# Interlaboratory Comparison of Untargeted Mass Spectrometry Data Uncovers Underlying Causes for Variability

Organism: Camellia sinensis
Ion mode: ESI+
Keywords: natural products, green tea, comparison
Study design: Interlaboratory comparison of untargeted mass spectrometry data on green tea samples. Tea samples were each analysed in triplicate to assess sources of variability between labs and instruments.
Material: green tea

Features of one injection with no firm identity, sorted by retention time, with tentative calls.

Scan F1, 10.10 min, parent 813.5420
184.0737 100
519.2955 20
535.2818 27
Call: Reads as siloxane background ion. A better scan would help confirm this.

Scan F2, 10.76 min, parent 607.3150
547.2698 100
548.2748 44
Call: Reads as siloxane background ion. A better scan would help confirm this.

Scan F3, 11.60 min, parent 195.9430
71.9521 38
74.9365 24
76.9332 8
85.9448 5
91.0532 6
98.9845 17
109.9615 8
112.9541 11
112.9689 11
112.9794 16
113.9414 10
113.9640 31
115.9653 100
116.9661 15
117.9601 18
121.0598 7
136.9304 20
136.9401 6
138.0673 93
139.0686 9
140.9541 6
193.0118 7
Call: Reads as inorganic or metal-containing ion.

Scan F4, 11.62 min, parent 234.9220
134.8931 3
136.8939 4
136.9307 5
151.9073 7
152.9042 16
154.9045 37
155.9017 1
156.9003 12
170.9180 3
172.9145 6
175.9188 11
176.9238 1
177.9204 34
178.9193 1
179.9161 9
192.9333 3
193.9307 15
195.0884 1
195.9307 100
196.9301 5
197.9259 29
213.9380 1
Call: Reads as inorganic or metal-containing ion.

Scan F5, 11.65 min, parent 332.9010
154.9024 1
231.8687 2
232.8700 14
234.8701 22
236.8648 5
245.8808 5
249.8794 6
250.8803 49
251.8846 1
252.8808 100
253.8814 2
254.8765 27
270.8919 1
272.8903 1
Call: Reads as inorganic or metal-containing ion.

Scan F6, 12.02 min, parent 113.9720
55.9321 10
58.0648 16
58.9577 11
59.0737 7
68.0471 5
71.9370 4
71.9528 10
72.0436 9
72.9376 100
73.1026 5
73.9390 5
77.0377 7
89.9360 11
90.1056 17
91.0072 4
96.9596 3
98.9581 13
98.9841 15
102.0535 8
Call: Reads as inorganic or metal-containing ion. A better scan would help confirm this.

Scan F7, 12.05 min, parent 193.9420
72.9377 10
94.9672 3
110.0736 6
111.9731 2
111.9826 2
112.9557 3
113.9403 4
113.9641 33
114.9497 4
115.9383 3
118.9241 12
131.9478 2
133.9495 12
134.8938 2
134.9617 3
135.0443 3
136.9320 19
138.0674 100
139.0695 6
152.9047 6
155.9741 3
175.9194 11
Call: Reads as inorganic or metal-containing ion.

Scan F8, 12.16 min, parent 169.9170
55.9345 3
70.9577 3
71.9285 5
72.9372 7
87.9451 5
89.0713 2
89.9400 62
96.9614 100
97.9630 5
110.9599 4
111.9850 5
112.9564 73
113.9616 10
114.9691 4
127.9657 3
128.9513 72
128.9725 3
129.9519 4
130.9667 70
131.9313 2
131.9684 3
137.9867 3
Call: Reads as inorganic or metal-containing ion.

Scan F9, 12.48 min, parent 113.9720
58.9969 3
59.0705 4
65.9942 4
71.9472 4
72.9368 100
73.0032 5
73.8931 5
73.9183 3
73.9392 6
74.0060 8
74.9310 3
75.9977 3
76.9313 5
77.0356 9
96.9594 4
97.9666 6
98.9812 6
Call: Reads as inorganic or metal-containing ion. A better scan would help confirm this.
